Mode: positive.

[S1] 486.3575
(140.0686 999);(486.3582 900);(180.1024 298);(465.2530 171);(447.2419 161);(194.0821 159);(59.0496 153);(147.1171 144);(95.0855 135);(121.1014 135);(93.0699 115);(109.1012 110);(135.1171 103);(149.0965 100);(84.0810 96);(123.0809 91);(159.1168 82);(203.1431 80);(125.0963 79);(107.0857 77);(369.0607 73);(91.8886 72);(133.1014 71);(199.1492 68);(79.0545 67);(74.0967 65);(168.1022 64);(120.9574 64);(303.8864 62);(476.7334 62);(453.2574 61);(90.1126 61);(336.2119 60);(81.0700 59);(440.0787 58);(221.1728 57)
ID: Ion formula C30H48NO4+; adduct and structure open. A better scan would help confirm this. Observed at 225 s.

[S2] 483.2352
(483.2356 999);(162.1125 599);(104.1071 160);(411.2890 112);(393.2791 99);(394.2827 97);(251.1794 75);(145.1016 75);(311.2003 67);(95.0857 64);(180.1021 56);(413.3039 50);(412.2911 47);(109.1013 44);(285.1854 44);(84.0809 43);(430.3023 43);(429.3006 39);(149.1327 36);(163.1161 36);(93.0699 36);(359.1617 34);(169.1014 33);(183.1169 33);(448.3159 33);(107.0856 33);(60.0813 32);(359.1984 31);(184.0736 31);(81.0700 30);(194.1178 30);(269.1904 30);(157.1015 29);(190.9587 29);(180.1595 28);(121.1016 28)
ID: Ion formula C26H36NaO7+; adduct and structure open. This ion alone may not settle the call. Observed at 244 s.

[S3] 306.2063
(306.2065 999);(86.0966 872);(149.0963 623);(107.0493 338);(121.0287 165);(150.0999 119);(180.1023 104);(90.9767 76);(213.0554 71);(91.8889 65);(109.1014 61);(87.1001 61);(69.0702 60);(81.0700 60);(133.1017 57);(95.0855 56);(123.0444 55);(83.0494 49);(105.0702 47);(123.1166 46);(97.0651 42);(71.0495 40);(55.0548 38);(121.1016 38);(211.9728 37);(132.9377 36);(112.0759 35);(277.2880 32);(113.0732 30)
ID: Fragments: 180.1023 C10H14NO2+, 149.0963 C10H13O+, 121.0287 C7H5O2+, 109.1014 C8H13+, 107.0493 C7H7O+, 86.0966 C5H12N+. Ion formula probably C18H28NO3+. Observed at 252 s.
Structure candidates for C18H27NO3 [M+H]+, most likely first: 15% O=C(CCCCCCc1ccc(O)c(O)c1)N1CCCCC1 (in silico); 85% something else

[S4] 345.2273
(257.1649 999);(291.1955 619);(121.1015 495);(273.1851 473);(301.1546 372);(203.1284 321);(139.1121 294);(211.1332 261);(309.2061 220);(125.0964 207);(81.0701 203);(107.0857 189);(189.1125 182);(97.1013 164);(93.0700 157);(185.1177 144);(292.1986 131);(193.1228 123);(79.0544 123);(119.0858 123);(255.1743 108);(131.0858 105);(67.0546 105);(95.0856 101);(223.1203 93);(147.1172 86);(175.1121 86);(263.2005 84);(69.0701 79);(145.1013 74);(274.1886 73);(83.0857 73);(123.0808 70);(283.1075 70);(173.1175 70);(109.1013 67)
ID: Precursor loses 2 H2O to 309.2061, 3 H2O to 291.1955. Assigned ions: 291.1955 C18H27O3+, 273.1851 C18H25O2+, 121.1015 C9H13+. Likely formula C18H32O6 ([M+H]+, ion C18H33O6+). Observed at 219 s.
Structure candidates for C18H32O6 [M+H]+, most likely first: 13% delta14-9-PhytoF, CCC(O)C=CC(O)C1CC(O)C(CCCCCCCC(=O)O)O1; 8% FA 18:2+4O, CCC(O)C1CC(O)C(C=CC(O)CCCCCCCC(=O)O)O1; 6% delta10-13-PhytoF, CCC1OC(C(O)C=CC(O)CCCCCCCC(=O)O)CC1O; 4% delta14-10-PhytoF, CCC(O)C=CC1OC(C(O)CCCCCCCC(=O)O)CC1O; 69% something else

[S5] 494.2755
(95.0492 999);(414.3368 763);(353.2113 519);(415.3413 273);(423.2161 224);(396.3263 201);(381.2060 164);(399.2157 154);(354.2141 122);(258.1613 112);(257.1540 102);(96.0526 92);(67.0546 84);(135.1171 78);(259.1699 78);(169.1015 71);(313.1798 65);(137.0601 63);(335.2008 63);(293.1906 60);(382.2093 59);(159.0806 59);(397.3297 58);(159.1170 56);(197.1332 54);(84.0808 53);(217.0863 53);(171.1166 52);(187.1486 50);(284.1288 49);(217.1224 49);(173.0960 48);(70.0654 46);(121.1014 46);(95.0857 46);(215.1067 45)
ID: Ion formula probably C26H40NO8+. This spectrum alone may not be enough to confirm it. Observed at 215 s.

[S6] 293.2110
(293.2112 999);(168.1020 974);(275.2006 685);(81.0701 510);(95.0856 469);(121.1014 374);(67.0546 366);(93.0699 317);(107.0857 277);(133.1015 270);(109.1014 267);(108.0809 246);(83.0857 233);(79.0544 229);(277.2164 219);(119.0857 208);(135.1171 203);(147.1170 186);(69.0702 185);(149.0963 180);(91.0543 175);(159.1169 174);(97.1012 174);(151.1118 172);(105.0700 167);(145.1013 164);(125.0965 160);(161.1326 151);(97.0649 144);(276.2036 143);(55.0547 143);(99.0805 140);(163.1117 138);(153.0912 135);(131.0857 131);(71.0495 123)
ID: Precursor loses H2O to 275.2006. Fragments: 275.2006 C18H27O2+, 121.1014 C9H13+, 95.0856 C7H11+, 93.0699 C7H9+, 81.0701 C6H9+, 67.0546 C5H7+. Ion formula C18H29O3+; adduct and structure open. Observed at 225 s.

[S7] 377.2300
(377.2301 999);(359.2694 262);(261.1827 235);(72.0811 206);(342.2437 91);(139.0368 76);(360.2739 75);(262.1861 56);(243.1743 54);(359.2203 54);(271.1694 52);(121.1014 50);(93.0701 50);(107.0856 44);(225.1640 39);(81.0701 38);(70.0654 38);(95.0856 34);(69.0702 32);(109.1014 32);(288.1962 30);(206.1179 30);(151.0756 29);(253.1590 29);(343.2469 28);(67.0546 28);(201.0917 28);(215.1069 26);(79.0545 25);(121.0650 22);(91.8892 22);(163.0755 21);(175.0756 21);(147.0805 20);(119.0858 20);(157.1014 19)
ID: Precursor loses H2O to 359.2203. Fragments with one fitting formula: 121.1014 C9H13+, 107.0856 C8H11+, 95.0856 C7H11+, 93.0701 C7H9+, 81.0701 C6H9+, 72.0811 C4H10N+, 70.0654 C4H8N+, 69.0702 C5H9+. Observed at 222 s.

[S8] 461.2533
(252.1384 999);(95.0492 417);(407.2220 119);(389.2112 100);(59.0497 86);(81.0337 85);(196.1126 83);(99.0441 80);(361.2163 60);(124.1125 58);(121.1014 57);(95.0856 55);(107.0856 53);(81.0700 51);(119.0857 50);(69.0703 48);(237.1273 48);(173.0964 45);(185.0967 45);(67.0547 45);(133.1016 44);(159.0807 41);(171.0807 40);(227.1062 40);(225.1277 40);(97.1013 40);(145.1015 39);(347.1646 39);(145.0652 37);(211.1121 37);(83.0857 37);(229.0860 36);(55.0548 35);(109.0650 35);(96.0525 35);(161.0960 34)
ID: Precursor loses 3 H2O to 407.2220. Main product ions: 407.2220 C26H31O4+, 389.2112 C26H29O3+, 95.0492 C6H7O+. Likely formula C26H36O7 ([M+H]+, ion C26H37O7+). Much of the strong signal is not assigned to this ion. Observed at 237 s.

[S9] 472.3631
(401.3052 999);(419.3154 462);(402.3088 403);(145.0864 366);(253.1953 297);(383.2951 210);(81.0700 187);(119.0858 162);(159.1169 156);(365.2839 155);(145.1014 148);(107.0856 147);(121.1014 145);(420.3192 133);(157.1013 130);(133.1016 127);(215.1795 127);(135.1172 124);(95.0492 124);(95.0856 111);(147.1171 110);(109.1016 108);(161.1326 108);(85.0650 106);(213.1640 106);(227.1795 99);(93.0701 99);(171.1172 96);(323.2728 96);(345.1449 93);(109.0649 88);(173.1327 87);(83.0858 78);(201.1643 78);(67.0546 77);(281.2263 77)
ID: Fragments: 419.3154 C26H43O4+, 401.3052 C26H41O3+, 253.1953 C19H25+, 145.0864 C7H13O3+. Likely formula C26H46O6 ([M+NH4]+, ion C26H50NO6+). Observed at 230 s.
Structure candidates for C26H46O6 [M+NH4]+, most likely first: 44% 27-Norcholestanehexol, CC(CCC(O)C(O)CO)C1CCC2C3C(O)CC4CC(O)CCC4(C)C3CC(O)C12C; 56% something else

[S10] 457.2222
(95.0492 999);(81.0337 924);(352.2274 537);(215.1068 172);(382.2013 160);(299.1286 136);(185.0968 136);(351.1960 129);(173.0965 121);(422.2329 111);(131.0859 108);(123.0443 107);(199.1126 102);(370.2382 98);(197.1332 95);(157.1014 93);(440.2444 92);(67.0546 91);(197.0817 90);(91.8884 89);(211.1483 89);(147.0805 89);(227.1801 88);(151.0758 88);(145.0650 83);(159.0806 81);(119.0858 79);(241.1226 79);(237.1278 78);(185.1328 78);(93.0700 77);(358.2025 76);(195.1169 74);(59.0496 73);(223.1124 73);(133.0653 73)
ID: Main product ions: 95.0492 C6H7O+, 81.0337 C5H5O+. Ion formula probably C26H33O7+. Observed at 223 s.

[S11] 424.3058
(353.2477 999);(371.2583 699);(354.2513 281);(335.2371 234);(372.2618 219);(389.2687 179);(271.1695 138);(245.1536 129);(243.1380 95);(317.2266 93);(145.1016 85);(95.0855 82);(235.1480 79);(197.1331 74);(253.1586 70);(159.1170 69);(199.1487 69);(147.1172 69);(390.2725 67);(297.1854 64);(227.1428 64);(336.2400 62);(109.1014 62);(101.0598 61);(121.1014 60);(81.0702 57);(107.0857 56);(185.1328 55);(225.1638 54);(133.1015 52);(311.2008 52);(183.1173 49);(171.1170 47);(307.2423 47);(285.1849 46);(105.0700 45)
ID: Precursor loses H2O + NH3 to 389.2687. Fragments: 371.2583 C24H35O3+, 353.2477 C24H33O2+. Likely 7-Ketodeoxycholic acid, CC(CCC(=O)O)C1CCC2C3C(=O)CC4CC(O)CCC4(C)C3CC(O)C12C or a close isomer (C24H38O5, [M+NH4]+). Observed at 250 s.
Structure candidates for C24H38O5 [M+NH4]+, most likely first: 45% 7-Ketodeoxycholic acid, CC(CCC(=O)O)C1CCC2C3C(=O)CC4CC(O)CCC4(C)C3CC(O)C12C; 55% something else

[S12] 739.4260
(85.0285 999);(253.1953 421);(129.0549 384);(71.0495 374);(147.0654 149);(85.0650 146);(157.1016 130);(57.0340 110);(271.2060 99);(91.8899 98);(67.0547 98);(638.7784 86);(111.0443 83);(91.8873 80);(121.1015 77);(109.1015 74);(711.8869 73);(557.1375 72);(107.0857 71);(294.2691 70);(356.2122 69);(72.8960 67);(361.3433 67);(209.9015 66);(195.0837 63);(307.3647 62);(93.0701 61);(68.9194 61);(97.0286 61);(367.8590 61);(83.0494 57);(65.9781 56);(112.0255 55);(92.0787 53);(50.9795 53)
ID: [M+H]+ of C39H62O13; a weak lead is CC1OC(OC2C(OC3CCC4(C)C(=CCC5C4CCC4(C)C5CC5OC6(CCC(CO)CO6)C(C)C54)C3)OC(CO)C(O)C2O)C(O)C(O)C1O or something close to it. Likely class: Steroids and steroid derivatives. Observed at 249 s.

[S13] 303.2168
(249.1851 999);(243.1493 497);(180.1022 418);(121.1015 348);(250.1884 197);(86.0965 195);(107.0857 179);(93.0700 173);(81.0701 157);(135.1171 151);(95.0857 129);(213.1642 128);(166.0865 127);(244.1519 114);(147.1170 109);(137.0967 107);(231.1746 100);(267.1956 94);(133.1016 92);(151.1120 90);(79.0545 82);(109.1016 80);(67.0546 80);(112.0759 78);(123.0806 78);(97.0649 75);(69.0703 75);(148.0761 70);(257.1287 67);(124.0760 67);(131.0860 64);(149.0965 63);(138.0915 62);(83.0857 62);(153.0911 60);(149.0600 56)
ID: Precursor loses 3 H2O to 249.1851. Fragments with one fitting formula: 112.0759 C6H10NO+, 109.1016 C8H13+, 95.0857 C7H11+, 93.0700 C7H9+, 86.0965 C5H12N+, 81.0701 C6H9+, 79.0545 C6H7+, 67.0546 C5H7+. Observed at 236 s.

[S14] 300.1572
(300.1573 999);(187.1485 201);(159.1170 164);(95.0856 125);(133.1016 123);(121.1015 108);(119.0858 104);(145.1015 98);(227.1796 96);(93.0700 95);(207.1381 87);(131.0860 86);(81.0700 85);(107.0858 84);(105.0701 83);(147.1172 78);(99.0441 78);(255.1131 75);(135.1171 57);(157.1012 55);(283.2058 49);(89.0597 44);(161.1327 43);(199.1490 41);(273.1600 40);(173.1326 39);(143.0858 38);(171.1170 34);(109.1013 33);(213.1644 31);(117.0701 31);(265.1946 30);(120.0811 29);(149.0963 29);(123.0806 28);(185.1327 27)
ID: Tentatively O=C(CCCCc1ccc(O)c(O)c1)N1CCCCC1 (C16H23NO3, [M+Na]+). This ion alone may not settle the call. Observed at 219 s.

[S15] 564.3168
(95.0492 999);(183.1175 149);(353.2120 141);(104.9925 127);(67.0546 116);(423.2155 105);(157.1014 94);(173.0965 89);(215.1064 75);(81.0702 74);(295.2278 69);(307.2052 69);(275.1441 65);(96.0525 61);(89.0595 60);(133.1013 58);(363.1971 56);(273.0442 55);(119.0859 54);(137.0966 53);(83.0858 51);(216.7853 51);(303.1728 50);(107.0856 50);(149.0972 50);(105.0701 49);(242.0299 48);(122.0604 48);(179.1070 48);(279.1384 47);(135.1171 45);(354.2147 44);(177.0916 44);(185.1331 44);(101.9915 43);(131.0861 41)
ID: Fragments with one fitting formula: 157.1014 C12H13+, 137.0966 C9H13O+, 133.1013 C10H13+, 119.0859 C9H11+, 95.0492 C6H7O+, 89.0595 C4H9O2+, 81.0702 C6H9+, 67.0546 C5H7+. Observed at 234 s.

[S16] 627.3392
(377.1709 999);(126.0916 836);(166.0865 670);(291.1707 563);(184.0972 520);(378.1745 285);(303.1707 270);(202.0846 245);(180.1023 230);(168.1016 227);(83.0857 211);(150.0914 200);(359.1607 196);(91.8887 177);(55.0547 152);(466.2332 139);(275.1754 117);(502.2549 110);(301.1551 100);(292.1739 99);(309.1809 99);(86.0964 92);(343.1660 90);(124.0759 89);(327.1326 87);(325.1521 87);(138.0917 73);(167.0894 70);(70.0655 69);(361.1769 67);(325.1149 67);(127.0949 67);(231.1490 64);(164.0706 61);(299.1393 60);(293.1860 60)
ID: Fragment formulas: 377.1709 C19H25N2O6+, 126.0916 C7H12NO+. Likely formula C33H46N4O8 ([M+H]+, ion C33H47N4O8+). Observed at 226 s.
